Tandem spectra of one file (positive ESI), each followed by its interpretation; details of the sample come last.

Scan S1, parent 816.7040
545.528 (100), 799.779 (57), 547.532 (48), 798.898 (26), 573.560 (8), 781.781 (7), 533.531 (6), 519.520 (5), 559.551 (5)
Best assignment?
Ion formula probably C51H94NO6+. Class: Glycerolipids. A better scan would help confirm this. Estimated probability 0.75. RT = 1582 s.
Peak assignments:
573.560 C39H73O2+
545.528 C37H69O2+

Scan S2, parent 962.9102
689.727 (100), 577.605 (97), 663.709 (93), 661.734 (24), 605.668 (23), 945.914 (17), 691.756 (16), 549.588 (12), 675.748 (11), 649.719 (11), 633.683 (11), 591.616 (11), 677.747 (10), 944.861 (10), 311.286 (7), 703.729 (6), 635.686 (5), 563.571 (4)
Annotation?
Ion formula probably C61H120NO6+. RT = 1893 s

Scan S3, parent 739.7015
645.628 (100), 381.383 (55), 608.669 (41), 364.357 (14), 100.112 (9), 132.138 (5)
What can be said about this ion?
Candidate ion formulas, none certain: C44H91N4O4+ (score 0.13, explains 81%). Low-mass fragments fit 132.138 C7H18NO+, 100.112 C6H14N+. RT = 1900 s

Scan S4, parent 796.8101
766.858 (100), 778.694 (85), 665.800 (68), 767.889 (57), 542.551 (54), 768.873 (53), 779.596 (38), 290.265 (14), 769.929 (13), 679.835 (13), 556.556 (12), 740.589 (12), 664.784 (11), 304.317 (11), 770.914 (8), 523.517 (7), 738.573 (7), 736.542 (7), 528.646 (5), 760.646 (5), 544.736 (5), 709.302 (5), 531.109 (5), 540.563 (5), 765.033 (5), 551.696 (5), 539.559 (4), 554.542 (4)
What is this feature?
Ion formula probably C51H106NO4+. Another ion of the same compound would help confirm this. RT = 1846 s

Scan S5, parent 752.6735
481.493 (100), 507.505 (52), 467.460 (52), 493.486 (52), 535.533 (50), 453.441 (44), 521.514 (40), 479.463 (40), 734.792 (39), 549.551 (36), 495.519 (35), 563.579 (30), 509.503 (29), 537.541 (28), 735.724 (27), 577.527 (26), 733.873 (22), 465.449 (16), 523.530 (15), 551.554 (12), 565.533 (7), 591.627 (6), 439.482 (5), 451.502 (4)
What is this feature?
Composition C46H90NO6+; not identified further. A better scan would help confirm this. RT = 1594 s

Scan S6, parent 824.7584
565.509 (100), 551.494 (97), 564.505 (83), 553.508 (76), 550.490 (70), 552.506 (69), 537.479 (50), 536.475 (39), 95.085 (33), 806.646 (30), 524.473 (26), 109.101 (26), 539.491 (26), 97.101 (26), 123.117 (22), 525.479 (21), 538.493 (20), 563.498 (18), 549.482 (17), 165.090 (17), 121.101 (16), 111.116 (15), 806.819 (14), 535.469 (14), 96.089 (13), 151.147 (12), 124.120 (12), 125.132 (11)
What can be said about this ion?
Composition C51H100NO6+; not identified further. The selected precursor is its M+2 isotope peak. RT = 1664 s

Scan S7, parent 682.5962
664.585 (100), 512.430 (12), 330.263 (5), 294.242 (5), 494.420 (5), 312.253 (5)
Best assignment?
A weak lead: Cer 41:2;O5, C41H79NO6, [M+H]+. Estimated probability 0.64. RT = 1320 s.
Peak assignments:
664.585 C41H78NO5+ (loss of H2O)
512.430 C30H58NO5+
494.420 C30H56NO4+
330.263 C18H36NO4+
312.253 C18H34NO3+
294.242 C18H32NO2+

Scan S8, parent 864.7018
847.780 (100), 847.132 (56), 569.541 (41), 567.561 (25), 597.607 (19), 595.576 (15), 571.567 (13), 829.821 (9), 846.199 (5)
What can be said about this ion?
Composition C55H94NO6+; not identified further. A better scan would help confirm this. Some main peaks are unassigned, so the spectrum may be mixed. RT = 1538 s

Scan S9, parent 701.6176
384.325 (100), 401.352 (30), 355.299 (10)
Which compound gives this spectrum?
Tentatively CCCCCCC(O)CCCCCCCCCCC(=O)NCc1cccc(CNC(=O)CCCCCCCCCCC(O)CCCCCC)c1 or a related isomer (C44H80N2O4, [M+H]+). Class: Fatty Acyls. Estimated probability 0.53. RT = 1983 s.
Candidates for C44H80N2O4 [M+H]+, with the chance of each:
CCCCCCC(O)CCCCCCCCCCC(=O)NCc1cccc(CNC(=O)CCCCCCCCCCC(O)CCCCCC)c1: 0.53
not listed: 0.47
Peak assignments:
401.352 C26H45N2O+
384.325 C26H42NO+
355.299 C25H39O+

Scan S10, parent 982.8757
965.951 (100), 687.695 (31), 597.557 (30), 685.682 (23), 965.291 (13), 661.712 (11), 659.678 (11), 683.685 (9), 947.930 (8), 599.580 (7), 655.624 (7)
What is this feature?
Ion formula probably C63H116NO6+. RT = 1762 s

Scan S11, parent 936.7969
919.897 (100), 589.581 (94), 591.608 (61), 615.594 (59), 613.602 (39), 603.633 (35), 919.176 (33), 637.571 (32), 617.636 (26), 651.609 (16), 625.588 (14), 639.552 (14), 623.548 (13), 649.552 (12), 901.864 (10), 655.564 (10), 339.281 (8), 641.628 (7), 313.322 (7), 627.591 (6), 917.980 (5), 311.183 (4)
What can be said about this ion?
Ion formula probably C60H106NO6+. RT = 1664 s

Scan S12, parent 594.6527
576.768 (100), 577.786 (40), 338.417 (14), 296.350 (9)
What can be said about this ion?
Ion formula probably C40H84NO+. RT = 1621 s

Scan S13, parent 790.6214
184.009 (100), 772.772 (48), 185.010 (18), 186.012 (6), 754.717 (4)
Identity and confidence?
Ion formula probably C44H87NO8P+. The selected precursor is its M+2 isotope peak. RT = 1345 s

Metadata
Source given for the study: soil microbial community
MS platform: LTQ Orbitrap Velos Pro
Study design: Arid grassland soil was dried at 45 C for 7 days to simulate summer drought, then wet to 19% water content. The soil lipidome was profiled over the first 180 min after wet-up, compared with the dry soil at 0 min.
Sample: time: 180 min after wet-up; material: arid grassland soil; treatment: rewetting with water to 19% gravimetric water; method: LC-MS/MS positive mode, reversed-phase lipidomics
Data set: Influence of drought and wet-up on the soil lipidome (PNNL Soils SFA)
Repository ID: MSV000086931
